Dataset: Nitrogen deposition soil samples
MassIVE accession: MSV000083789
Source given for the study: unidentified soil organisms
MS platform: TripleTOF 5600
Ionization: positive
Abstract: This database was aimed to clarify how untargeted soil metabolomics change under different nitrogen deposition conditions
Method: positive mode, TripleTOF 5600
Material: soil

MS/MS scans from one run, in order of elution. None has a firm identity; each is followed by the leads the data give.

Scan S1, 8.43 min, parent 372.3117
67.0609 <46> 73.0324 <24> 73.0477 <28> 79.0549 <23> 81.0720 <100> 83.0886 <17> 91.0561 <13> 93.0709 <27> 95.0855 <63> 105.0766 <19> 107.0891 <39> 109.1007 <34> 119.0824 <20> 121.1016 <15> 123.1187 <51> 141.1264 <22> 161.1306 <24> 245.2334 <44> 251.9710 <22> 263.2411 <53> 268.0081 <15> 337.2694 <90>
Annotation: Tentative composition C21H42NO4+. A better scan would help confirm this. Much of the strong signal is not assigned to this ion.

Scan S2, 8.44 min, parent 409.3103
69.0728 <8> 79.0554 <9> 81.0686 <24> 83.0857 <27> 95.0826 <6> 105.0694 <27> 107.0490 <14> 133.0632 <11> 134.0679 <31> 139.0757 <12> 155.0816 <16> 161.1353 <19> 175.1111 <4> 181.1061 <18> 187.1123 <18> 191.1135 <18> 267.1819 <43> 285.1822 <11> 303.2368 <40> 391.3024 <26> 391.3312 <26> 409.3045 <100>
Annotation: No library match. No formula scored well. Fragments with one fitting formula: 105.0694 C8H9+, 83.0857 C6H11+, 79.0554 C6H7+.

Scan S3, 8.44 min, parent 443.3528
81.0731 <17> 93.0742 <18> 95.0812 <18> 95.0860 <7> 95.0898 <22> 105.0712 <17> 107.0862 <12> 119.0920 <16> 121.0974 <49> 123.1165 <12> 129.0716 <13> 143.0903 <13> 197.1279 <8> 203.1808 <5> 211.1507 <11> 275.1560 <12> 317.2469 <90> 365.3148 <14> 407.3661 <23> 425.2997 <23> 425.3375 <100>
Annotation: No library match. No formula scored well. Fragments with one fitting formula: 123.1165 C9H15+, 107.0862 C8H11+, 95.0860 C7H11+.

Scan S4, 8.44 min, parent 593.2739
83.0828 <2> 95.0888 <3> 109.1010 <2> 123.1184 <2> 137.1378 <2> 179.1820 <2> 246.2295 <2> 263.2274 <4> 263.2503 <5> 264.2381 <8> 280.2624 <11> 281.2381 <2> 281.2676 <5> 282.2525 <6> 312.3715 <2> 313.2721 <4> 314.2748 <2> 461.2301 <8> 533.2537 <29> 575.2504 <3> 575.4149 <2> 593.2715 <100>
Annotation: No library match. No formula scored well. Mass differences fit C2H4O2 to 533.2537, C5H8O4 to 461.2301. Fragments with one fitting formula: 109.1010 C8H13+.

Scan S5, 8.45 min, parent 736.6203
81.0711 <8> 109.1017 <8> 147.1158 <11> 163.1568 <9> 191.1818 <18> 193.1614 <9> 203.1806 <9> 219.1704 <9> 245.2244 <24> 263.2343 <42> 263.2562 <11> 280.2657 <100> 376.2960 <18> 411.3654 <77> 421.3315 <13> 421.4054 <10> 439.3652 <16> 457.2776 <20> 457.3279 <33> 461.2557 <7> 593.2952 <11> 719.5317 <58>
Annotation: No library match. No formula scored well. Fragments with one fitting formula: 109.1017 C8H13+, 81.0711 C6H9+.

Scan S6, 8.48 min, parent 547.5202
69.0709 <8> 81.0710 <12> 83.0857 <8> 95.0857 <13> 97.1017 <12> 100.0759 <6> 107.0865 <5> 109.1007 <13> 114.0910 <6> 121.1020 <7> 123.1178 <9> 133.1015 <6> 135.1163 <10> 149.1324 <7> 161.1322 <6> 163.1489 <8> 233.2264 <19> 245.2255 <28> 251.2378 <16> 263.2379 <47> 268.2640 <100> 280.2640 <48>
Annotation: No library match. Tentative formulas, best first: C35H67N2O2+ (100% of fragment height). Fragments with one fitting formula: 109.1007 C8H13+, 95.0857 C7H11+, 81.0710 C6H9+.

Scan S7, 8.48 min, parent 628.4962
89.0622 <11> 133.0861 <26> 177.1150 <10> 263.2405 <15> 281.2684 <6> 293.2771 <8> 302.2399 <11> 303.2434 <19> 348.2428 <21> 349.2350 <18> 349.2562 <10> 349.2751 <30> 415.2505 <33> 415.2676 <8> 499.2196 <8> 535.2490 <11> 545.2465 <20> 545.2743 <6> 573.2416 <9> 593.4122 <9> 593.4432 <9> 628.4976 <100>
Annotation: Tentative composition C32H70NO10+. A better scan would help confirm this.

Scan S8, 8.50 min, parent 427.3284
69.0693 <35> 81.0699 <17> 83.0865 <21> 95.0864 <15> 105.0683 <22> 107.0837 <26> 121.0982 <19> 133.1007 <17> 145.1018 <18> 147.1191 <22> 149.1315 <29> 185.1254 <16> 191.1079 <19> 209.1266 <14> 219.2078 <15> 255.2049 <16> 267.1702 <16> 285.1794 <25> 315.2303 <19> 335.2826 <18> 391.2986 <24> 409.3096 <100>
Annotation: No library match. No formula scored well. Fragments with one fitting formula: 145.1018 C11H13+, 83.0865 C6H11+, 69.0693 C5H9+.

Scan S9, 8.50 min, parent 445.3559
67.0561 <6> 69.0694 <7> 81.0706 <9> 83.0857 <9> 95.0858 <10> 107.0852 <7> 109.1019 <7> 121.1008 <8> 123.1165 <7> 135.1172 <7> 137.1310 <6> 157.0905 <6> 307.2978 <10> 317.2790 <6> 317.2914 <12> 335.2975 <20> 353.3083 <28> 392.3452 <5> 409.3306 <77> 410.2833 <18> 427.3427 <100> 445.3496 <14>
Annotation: A weak lead: MG 22:1;O2, C25H48O6, [M+H]+.

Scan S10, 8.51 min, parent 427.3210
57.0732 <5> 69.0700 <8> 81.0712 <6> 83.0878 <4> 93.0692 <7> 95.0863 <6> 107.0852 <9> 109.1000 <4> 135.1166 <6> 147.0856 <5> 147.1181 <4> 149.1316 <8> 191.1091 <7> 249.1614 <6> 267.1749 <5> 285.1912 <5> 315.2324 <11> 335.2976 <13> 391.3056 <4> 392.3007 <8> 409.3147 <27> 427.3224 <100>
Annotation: Composition C28H43O3+; not identified further.

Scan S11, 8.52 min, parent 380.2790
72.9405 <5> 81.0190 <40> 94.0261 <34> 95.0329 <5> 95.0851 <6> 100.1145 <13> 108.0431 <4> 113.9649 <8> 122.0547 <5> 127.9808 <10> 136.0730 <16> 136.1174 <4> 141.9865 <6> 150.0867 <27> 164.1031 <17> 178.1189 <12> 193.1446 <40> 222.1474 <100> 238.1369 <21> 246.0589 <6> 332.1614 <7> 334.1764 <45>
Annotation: Tentative composition C22H38NO4+. A better scan would help confirm this.

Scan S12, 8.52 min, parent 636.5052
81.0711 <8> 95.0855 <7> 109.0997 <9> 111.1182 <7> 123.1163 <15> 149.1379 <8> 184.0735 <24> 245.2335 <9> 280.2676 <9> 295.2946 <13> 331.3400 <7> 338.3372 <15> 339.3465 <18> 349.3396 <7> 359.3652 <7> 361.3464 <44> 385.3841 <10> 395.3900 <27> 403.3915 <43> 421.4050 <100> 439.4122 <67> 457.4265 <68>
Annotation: Composition C34H70NO9+; not identified further. A better scan would help confirm this.

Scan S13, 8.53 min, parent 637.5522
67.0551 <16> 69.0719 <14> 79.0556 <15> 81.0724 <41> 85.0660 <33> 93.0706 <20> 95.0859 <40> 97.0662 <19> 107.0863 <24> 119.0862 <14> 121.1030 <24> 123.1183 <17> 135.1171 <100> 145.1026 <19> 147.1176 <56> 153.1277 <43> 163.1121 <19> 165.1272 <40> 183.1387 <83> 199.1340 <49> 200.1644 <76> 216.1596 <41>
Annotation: Tentative composition C38H73N2O5+. A better scan would help confirm this.

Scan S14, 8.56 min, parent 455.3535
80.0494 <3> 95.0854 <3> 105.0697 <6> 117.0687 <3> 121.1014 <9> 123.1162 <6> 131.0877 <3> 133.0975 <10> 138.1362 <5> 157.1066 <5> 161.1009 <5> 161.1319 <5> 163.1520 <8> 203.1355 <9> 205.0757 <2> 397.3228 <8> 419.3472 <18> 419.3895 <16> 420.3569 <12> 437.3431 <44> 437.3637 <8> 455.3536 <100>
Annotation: Ion C30H47O3+, likely [M+H]+ of C30H46O3; structure open.

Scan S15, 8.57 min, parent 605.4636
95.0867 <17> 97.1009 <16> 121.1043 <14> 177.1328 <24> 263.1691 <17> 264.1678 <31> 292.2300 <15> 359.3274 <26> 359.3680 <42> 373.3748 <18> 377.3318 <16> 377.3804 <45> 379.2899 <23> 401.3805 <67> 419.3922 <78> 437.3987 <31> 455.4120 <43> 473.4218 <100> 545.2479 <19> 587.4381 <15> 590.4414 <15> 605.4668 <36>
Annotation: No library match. No formula scored well. Mass differences fit C5H8O4 to 473.4218. Fragments with one fitting formula: 97.1009 C7H13+, 95.0867 C7H11+.
